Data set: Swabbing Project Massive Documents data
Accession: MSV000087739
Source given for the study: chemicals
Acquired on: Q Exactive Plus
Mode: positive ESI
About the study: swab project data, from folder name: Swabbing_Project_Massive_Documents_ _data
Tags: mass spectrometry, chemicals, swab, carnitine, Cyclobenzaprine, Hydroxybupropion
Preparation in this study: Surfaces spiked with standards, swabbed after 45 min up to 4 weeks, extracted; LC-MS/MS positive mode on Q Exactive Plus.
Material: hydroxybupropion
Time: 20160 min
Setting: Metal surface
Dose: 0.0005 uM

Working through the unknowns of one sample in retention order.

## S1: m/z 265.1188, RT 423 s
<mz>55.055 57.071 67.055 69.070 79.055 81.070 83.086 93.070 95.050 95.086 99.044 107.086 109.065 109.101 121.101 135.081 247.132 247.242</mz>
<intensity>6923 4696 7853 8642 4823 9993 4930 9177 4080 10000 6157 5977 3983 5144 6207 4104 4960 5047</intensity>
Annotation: Ion formula C13H17N2O4+; adduct and structure open. A better scan would help confirm this. (p = 0.93).
Annotated peaks: 55.055 = C4H7+; 57.071 = C4H9+; 67.055 = C5H7+; 69.070 = C5H9+; 79.055 = C6H7+; 81.070 = C6H9+; 83.086 = C6H11+; 93.070 = C7H9+; 95.050 = C6H7O+; 95.086 = C7H11+; 99.044 = C5H7O2+; 107.086 = C8H11+; 109.065 = C7H9O+; 109.101 = C8H13+; 135.081 = C9H11O+

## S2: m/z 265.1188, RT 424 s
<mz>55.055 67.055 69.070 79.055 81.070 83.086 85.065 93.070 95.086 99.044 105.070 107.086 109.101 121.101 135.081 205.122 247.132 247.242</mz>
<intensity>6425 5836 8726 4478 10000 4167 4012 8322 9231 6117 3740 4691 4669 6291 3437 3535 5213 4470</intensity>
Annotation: Ion formula C13H17N2O4+; adduct and structure open. A better scan would help confirm this. (p = 0.93).
Annotated peaks: 55.055 = C4H7+; 67.055 = C5H7+; 69.070 = C5H9+; 79.055 = C6H7+; 81.070 = C6H9+; 83.086 = C6H11+; 85.065 = C5H9O+; 93.070 = C7H9+; 95.086 = C7H11+; 99.044 = C5H7O2+; 105.070 = C8H9+; 107.086 = C8H11+; 109.101 = C8H13+; 135.081 = C9H11O+

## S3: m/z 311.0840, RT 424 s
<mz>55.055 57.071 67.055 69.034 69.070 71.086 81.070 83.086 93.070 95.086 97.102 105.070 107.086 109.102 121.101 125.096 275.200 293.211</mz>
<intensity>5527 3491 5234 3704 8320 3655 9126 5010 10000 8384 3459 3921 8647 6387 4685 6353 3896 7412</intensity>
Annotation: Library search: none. Formula candidates: C18H16O3P+ (score 0.40, explains 90%); C19H16ClO2+ (score 0.36, explains 90%). Small ions: 109.102 C8H13+, 107.086 C8H11+, 105.070 C8H9+, 97.102 C7H13+, 95.086 C7H11+, 93.070 C7H9+, 83.086 C6H11+, 81.070 C6H9+, 71.086 C5H11+, 69.070 C5H9+, 69.034 C4H5O+, 67.055 C5H7+, 57.071 C4H9+, 55.055 C4H7+.

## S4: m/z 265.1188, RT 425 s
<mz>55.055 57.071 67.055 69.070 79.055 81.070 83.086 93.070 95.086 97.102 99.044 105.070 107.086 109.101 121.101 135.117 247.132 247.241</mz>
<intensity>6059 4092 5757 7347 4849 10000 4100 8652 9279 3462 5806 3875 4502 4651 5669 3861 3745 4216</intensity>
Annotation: Ion formula C13H17N2O4+; adduct and structure open. A better scan would help confirm this. (p = 0.93).
Annotated peaks: 55.055 = C4H7+; 57.071 = C4H9+; 67.055 = C5H7+; 69.070 = C5H9+; 79.055 = C6H7+; 81.070 = C6H9+; 83.086 = C6H11+; 93.070 = C7H9+; 95.086 = C7H11+; 97.102 = C7H13+; 99.044 = C5H7O2+; 105.070 = C8H9+; 107.086 = C8H11+; 109.101 = C8H13+; 135.117 = C10H15+

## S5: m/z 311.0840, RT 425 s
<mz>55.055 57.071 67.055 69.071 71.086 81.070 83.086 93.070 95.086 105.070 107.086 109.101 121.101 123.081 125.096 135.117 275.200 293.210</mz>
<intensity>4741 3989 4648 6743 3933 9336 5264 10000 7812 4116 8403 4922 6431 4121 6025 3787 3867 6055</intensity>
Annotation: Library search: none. Formula candidates: C18H16O3P+ (score 0.41, explains 90%); C19H16ClO2+ (score 0.38, explains 90%). Small ions: 109.101 C8H13+, 107.086 C8H11+, 105.070 C8H9+, 95.086 C7H11+, 93.070 C7H9+, 83.086 C6H11+, 81.070 C6H9+, 71.086 C5H11+, 69.071 C5H9+, 67.055 C5H7+, 57.071 C4H9+, 55.055 C4H7+.

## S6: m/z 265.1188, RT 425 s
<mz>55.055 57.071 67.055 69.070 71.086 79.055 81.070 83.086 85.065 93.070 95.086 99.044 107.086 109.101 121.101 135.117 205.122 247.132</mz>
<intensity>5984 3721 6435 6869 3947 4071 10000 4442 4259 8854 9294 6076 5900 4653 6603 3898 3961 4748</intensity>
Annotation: Ion formula C13H17N2O4+; adduct and structure open. A better scan would help confirm this. (p = 0.93).
Annotated peaks: 55.055 = C4H7+; 57.071 = C4H9+; 67.055 = C5H7+; 69.070 = C5H9+; 71.086 = C5H11+; 79.055 = C6H7+; 81.070 = C6H9+; 83.086 = C6H11+; 85.065 = C5H9O+; 93.070 = C7H9+; 95.086 = C7H11+; 99.044 = C5H7O2+; 107.086 = C8H11+; 109.101 = C8H13+; 135.117 = C10H15+

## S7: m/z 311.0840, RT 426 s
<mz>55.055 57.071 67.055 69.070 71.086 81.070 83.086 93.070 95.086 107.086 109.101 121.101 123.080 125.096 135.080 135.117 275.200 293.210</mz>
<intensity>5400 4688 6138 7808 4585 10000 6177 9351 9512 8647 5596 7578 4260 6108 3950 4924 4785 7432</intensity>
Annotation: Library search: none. Formula candidates: C18H16O3P+ (score 0.41, explains 90%); C19H16ClO2+ (score 0.38, explains 90%). Small ions: 109.101 C8H13+, 107.086 C8H11+, 95.086 C7H11+, 93.070 C7H9+, 83.086 C6H11+, 81.070 C6H9+, 71.086 C5H11+, 69.070 C5H9+, 67.055 C5H7+, 57.071 C4H9+, 55.055 C4H7+.

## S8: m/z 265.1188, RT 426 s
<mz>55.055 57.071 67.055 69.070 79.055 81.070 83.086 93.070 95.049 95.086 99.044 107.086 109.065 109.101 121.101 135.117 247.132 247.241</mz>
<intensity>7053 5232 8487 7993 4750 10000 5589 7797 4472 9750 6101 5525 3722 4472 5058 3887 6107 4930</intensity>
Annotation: Ion formula C13H17N2O4+; adduct and structure open. A better scan would help confirm this. (p = 0.93).
Annotated peaks: 55.055 = C4H7+; 57.071 = C4H9+; 67.055 = C5H7+; 69.070 = C5H9+; 79.055 = C6H7+; 81.070 = C6H9+; 83.086 = C6H11+; 93.070 = C7H9+; 95.049 = C6H7O+; 95.086 = C7H11+; 99.044 = C5H7O2+; 107.086 = C8H11+; 109.065 = C7H9O+; 109.101 = C8H13+; 135.117 = C10H15+

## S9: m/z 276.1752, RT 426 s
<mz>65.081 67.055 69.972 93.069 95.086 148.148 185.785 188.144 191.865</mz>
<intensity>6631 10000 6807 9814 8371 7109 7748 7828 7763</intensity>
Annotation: Tentative composition C20H22N+.

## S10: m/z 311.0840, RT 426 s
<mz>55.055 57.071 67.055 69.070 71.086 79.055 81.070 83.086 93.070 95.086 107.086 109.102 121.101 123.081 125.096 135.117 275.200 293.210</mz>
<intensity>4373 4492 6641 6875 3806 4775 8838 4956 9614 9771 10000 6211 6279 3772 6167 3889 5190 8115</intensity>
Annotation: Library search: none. Formula candidates: C18H16O3P+ (score 0.37, explains 89%); C19H16ClO2+ (score 0.35, explains 89%). Small ions: 109.102 C8H13+, 107.086 C8H11+, 95.086 C7H11+, 93.070 C7H9+, 83.086 C6H11+, 81.070 C6H9+, 79.055 C6H7+, 71.086 C5H11+, 69.070 C5H9+, 67.055 C5H7+, 57.071 C4H9+, 55.055 C4H7+.

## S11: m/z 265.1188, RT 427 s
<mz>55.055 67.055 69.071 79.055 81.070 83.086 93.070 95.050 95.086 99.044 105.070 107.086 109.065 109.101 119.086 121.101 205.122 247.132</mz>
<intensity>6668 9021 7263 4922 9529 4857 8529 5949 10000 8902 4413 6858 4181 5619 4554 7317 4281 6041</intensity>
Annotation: Ion formula C13H17N2O4+; adduct and structure open. A better scan would help confirm this. (p = 0.93).
Annotated peaks: 55.055 = C4H7+; 67.055 = C5H7+; 69.071 = C5H9+; 79.055 = C6H7+; 81.070 = C6H9+; 83.086 = C6H11+; 93.070 = C7H9+; 95.050 = C6H7O+; 95.086 = C7H11+; 99.044 = C5H7O2+; 105.070 = C8H9+; 107.086 = C8H11+; 109.065 = C7H9O+; 109.101 = C8H13+; 119.086 = C9H11+

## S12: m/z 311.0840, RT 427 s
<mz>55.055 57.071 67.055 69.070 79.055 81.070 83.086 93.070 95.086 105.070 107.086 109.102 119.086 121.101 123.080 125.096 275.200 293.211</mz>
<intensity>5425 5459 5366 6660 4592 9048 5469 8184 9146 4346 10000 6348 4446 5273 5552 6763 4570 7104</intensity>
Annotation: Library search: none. Formula candidates: C18H16O3P+ (score 0.41, explains 90%); C19H16ClO2+ (score 0.38, explains 90%). Small ions: 119.086 C9H11+, 109.102 C8H13+, 107.086 C8H11+, 105.070 C8H9+, 95.086 C7H11+, 93.070 C7H9+, 83.086 C6H11+, 81.070 C6H9+, 79.055 C6H7+, 69.070 C5H9+, 67.055 C5H7+, 57.071 C4H9+, 55.055 C4H7+.

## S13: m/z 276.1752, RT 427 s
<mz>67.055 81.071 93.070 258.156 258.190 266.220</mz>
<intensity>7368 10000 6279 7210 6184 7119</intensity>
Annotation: Ion formula C20H22N+; adduct and structure open. A better scan would help confirm this. (p = 0.95).
Annotated peaks: 67.055 = C5H7+; 81.071 = C6H9+; 93.070 = C7H9+

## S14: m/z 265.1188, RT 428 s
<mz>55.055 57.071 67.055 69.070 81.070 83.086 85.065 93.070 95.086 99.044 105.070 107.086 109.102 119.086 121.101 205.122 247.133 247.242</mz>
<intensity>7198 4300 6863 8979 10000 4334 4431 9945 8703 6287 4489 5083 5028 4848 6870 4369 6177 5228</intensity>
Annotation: Ion formula C13H17N2O4+; adduct and structure open. A better scan would help confirm this. (p = 0.93).
Annotated peaks: 55.055 = C4H7+; 57.071 = C4H9+; 67.055 = C5H7+; 69.070 = C5H9+; 81.070 = C6H9+; 83.086 = C6H11+; 85.065 = C5H9O+; 93.070 = C7H9+; 95.086 = C7H11+; 99.044 = C5H7O2+; 105.070 = C8H9+; 107.086 = C8H11+; 109.102 = C8H13+; 119.086 = C9H11+

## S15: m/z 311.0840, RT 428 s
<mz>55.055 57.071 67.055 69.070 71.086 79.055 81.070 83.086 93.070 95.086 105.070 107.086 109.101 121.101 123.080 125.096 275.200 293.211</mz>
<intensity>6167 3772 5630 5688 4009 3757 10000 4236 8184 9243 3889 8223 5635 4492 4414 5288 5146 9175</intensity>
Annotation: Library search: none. No formula scored well. Small ions: 109.101 C8H13+, 107.086 C8H11+, 105.070 C8H9+, 95.086 C7H11+, 93.070 C7H9+, 83.086 C6H11+, 81.070 C6H9+, 79.055 C6H7+, 71.086 C5H11+, 69.070 C5H9+, 67.055 C5H7+, 57.071 C4H9+, 55.055 C4H7+.
